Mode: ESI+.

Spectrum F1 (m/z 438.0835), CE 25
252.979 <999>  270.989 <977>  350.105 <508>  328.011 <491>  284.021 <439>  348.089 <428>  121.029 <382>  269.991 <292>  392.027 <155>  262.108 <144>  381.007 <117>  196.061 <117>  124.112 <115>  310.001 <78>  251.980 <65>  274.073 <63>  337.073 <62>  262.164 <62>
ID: Candidate ion formulas, none certain: C16H22Cl2N3O7+, score 0.21; C17H21NNaO9S+, score 0.19. Small ions: 124.112 C8H14N+.

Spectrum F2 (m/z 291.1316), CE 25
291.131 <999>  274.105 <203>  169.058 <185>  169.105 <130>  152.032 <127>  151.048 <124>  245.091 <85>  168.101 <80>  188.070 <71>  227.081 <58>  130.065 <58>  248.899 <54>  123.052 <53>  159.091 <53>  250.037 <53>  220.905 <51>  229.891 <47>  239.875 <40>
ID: Best ion formula, uncertain: C13H20N2NaO4+. Class: Carboxylic acids and derivatives. (p = 0.82).
Fragment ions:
- 123.052 C4H8N2NaO+ loss of C9H12O3
- 130.065 C9H8N+ loss of C4H12NNaO4
- 151.048 C5H8N2NaO2+ loss of C8H12O2
- 152.032 C5H7NNaO3+ loss of C8H13NO
- 159.091 C10H11N2+ loss of C3H9NaO4
- 168.101 C9H14NO2+ loss of C4H6NNaO2
- 169.058 C5H10N2NaO3+ loss of C8H10O
- 274.105 C13H17NNaO4+ loss of NH3
- 291.131 C13H20N2NaO4+ (precursor)

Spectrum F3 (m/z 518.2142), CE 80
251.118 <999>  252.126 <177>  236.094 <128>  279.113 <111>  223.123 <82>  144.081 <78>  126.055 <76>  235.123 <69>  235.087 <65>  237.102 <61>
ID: Candidate ion formulas, none certain: C25H32N3O9+, score 0.33. Small ions: 144.081 C10H10N+, 126.055 C6H8NO2+.

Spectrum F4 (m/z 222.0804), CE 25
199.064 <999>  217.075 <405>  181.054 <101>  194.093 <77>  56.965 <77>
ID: Likely calcium adduct ion: CaC10H16NO2+. (p = 0.53).

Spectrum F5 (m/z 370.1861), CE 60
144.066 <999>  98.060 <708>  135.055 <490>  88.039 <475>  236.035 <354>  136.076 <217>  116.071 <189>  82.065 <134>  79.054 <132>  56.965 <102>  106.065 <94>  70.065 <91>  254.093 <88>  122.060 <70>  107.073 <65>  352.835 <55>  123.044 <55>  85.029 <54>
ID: Likely formula C18H27NO7 ([M+H]+, ion C18H28NO7+). A better scan would help confirm this. (p = 0.80).
Fragment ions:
- 70.065 C4H8N+
- 79.054 C6H7+
- 82.065 C5H8N+
- 85.029 C4H5O2+
- 88.039 C3H6NO2+
- 98.060 C5H8NO+
- 106.065 C7H8N+
- 116.071 C5H10NO2+
- 122.060 C7H8NO+
- 123.044 C7H7O2+
- 136.076 C8H10NO+
- 144.066 C6H10NO3+

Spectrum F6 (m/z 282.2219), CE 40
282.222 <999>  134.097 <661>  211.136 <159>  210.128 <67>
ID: Tentatively N-phenyl-4-(2,4,4-trimethylpentan-2-yl)aniline, CC(C)(C)CC(C)(C)c1ccc(Nc2ccccc2)cc1 (C20H27N, [M+H]+). Class: Benzene and substituted derivatives. (p = 0.57).
Fragment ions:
- 134.097 C9H12N+ loss of C11H16
- 210.128 C15H16N+ loss of C5H12
- 211.136 C15H17N+•
- 282.222 C20H28N+ (precursor)
Candidates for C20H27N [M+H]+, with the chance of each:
- N-phenyl-4-(2,4,4-trimethylpentan-2-yl)aniline, CC(C)(C)CC(C)(C)c1ccc(Nc2ccccc2)cc1 0.57
- DBDPA, CC(C)(C)c1ccc(Nc2ccc(C(C)(C)C)cc2)cc1 0.10
- 4-(2-methylheptan-2-yl)-N-phenylaniline, CCCCCC(C)(C)c1ccc(Nc2ccccc2)cc1 0.06
- other 0.27

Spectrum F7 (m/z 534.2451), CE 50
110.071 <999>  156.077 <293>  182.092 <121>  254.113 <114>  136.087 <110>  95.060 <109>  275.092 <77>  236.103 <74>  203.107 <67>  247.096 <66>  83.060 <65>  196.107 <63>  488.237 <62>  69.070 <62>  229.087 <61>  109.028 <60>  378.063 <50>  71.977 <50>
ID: Candidate ion formulas, none certain: C26H36N3O9+, score 0.71. If right, neutral C26H35N3O9, [M+H]+. Under C26H36N3O9+: assigned ions: 275.092 C15H15O5+, 254.113 C11H16N3O4+, 247.096 C14H15O4+, 236.103 C11H14N3O3+, 229.087 C14H13O3+, 203.107 C13H15O2+, 182.092 C8H12N3O2+, 156.077 C6H10N3O2+, 136.087 C7H10N3+, 110.071 C5H8N3+, 109.028 C6H5O2+, 95.060 C5H7N2+, 83.060 C4H7N2+, 69.070 C5H9+.

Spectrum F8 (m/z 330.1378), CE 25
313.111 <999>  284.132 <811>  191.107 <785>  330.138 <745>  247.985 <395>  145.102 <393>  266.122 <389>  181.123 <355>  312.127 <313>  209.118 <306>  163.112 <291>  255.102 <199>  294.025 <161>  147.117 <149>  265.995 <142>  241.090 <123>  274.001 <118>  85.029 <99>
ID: Best ion formula, uncertain: C15H24NO5S+. (p = 0.81).
Fragment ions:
- 85.029 C4H5O2+
- 145.102 C11H13+ loss of C4H11NO5S
- 147.117 C11H15+ loss of C4H9NO5S
- 163.112 C11H15O+ loss of C4H9NO4S
- 181.123 C11H17O2+ loss of C4H7NO3S
- 191.107 C12H15O2+ loss of C3H9NO3S
- 209.118 C12H17O3+ loss of C3H7NO2S
- 241.090 C12H17O3S+ loss of C3H7NO2
- 266.122 C14H20NO2S+ loss of CH2O2 + H2O
- 284.132 C14H22NO3S+ loss of CH2O2
- 312.127 C15H22NO4S+ loss of H2O
- 313.111 C15H21O5S+ loss of NH3
- 330.138 C15H24NO5S+ (precursor)

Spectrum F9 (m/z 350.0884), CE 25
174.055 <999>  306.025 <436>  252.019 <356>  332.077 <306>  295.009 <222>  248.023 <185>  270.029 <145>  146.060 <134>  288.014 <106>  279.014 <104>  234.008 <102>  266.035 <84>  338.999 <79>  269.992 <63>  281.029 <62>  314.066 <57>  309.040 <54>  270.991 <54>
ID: Precursor loses H2O to 332.077, C6H8O6 to 174.055.

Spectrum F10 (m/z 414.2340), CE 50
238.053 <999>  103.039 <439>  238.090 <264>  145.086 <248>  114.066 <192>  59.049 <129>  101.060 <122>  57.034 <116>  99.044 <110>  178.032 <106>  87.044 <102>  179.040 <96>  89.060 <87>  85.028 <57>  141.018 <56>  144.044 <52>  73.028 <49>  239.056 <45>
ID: Small ions: 145.086 C7H13O3+, 141.018 C6H5O4+, 114.066 C4H8N3O+, 103.039 C4H7O3+, 101.060 C5H9O2+, 99.044 C5H7O2+, 89.060 C4H9O2+, 87.044 C4H7O2+, 85.028 C4H5O2+, 59.049 C3H7O+, 57.034 C3H5O+.

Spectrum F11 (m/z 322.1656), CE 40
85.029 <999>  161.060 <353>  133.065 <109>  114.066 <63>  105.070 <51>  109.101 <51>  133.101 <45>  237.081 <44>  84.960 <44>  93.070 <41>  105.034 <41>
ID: Best ion formula, uncertain: C17H24NO5+. (p = 0.80).
Fragment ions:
- 85.029 C4H5O2+
- 93.070 C7H9+
- 105.034 C7H5O+
- 105.070 C8H9+
- 109.101 C8H13+
- 133.065 C9H9O+ loss of C8H15NO4
- 133.101 C10H13+ loss of C7H11NO5
- 161.060 C10H9O2+ loss of C7H15NO3

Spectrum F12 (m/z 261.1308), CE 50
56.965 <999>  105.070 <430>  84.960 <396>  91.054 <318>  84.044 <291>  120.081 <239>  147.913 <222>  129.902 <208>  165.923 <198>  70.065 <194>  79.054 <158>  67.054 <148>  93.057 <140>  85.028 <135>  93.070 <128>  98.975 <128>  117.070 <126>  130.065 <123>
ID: Small ions: 120.081 C8H10N+, 117.070 C9H9+, 105.070 C8H9+, 91.054 C7H7+, 84.044 C4H6NO+, 79.054 C6H7+, 70.065 C4H8N+, 67.054 C5H7+. Often a marker: 120.081 (phenylalanine immonium), 91.054 (benzyl or tropylium), 84.044 (glutamate or glutamine fragment); isomers are possible.

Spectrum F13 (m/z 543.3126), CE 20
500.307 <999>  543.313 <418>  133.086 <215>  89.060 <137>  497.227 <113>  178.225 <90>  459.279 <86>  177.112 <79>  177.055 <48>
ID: Precursor loses HNCO to 500.307. Small ions: 133.086 C6H13O3+, 89.060 C4H9O2+. Often a marker: 133.086 (polyethylene glycol unit); isomers are possible.

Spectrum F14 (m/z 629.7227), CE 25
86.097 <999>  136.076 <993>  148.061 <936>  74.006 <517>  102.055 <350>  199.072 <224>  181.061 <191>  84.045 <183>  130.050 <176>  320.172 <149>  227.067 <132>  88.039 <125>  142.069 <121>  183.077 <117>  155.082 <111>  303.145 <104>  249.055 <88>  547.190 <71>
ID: Small ions: 155.082 C7H11N2O2+, 148.061 C5H10NO4+, 136.076 C8H10NO+, 130.050 C5H8NO3+, 102.055 C4H8NO2+, 88.039 C3H6NO2+, 86.097 C5H12N+, 84.045 C4H6NO+. Often a marker: 136.076 (tyrosine immonium), 86.097 (leucine or isoleucine immonium), 84.045 (glutamate or glutamine fragment); isomers are possible.

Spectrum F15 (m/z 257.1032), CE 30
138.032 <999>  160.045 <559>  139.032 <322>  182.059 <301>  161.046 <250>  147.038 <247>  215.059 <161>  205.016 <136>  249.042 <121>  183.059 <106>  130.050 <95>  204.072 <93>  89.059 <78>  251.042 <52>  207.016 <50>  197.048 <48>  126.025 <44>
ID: Reads as metal adduct ion. A better scan would help confirm this. (p = 0.70).

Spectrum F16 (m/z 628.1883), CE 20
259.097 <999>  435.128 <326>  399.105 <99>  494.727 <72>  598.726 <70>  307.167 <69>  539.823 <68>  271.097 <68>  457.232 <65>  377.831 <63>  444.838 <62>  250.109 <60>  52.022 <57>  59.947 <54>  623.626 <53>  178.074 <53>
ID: Likely formula C27H30O16 ([M+NH4]+, ion C27H34NO16+). (p = 0.90).
Fragment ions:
- 259.097 C15H15O4+
- 271.097 C16H15O4+

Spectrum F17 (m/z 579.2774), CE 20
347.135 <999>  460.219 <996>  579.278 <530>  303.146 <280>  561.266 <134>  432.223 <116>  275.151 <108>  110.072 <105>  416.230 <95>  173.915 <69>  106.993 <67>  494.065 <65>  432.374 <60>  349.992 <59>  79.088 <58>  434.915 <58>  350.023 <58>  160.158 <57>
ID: Best ion formula, uncertain: C26H39N6O9+. (p = 0.58).
Fragment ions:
- 110.072 C5H8N3+
- 275.151 C14H19N4O2+
- 303.146 C15H19N4O3+
- 432.223 C20H34NO9+ loss of C6H5N5
- 460.219 C22H30N5O6+ loss of C4H9NO3
- 561.266 C26H37N6O8+ loss of H2O
- 579.278 C26H39N6O9+ (precursor)

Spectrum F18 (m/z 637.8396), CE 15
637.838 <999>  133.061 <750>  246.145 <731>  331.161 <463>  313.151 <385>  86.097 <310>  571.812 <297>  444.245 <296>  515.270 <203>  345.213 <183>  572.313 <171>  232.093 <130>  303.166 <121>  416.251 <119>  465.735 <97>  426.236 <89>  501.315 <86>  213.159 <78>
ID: Small ions: 86.097 C5H12N+. Often a marker: 86.097 (leucine or isoleucine immonium); isomers are possible.

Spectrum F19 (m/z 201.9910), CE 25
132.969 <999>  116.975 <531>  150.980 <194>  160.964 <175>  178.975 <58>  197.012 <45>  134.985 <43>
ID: Reads as inorganic or metal-containing ion. (p = 0.80).

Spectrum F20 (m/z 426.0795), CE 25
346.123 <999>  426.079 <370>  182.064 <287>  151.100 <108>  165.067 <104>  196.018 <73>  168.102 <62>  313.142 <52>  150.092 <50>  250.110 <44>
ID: Likely formula C17H19N3O6S2 ([M+H]+, ion C17H20N3O6S2+). (p = 0.78).
Fragment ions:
- 150.092 C9H12NO+
- 151.100 C9H13NO+•
- 165.067 C8H9N2O2+
- 168.102 C9H14NO2+
- 182.064 C9H12NOS+
- 196.018 C7H6N3O2S+
- 346.123 C17H20N3O3S+ loss of SO3
- 426.079 C17H20N3O6S2+ (precursor)

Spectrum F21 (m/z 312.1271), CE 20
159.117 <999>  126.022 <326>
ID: Likely formula C15H21NO4S ([M+H]+, ion C15H22NO4S+). (p = 0.72).
Fragment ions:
- 126.022 C2H8NO3S+ loss of C13H14O
- 159.117 C12H15+ loss of C3H7NO4S
Candidates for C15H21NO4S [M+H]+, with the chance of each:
- O=C(NCCS(=O)(=O)O)C(c1ccccc1)C1CCCC1 (in silico) 0.12
- other 0.88

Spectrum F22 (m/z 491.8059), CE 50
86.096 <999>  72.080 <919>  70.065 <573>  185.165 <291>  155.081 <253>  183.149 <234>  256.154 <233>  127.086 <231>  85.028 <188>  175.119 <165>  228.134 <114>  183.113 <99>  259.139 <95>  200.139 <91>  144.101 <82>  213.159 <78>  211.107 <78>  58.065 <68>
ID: Small ions: 86.096 C5H12N+, 85.028 C4H5O2+, 70.065 C4H8N+. Often a marker: 86.096 (leucine or isoleucine immonium), 70.065 (proline immonium); isomers are possible.

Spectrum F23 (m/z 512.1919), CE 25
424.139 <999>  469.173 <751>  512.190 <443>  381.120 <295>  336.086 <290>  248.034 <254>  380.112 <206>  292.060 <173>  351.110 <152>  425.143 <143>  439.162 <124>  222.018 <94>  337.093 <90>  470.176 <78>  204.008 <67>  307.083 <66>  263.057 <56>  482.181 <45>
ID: Likely iron adduct ion: FeC18H38N3O10+. (p = 0.63).

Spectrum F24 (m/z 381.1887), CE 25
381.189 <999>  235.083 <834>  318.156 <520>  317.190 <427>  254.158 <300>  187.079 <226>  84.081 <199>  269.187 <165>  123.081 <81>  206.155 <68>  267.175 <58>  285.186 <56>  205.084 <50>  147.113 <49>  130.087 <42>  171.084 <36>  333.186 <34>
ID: Small ions: 147.113 C6H15N2O2+, 130.087 C6H12NO2+, 123.081 C8H11O+, 84.081 C5H10N+. Often a marker: 84.081 (lysine or pipecolate immonium); isomers are possible.

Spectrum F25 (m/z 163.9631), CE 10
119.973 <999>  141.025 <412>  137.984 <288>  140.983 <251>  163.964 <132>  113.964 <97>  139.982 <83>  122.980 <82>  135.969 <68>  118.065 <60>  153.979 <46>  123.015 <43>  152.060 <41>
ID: Precursor loses CO2 to 119.973.

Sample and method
Source given for the study: Homo sapiens
Data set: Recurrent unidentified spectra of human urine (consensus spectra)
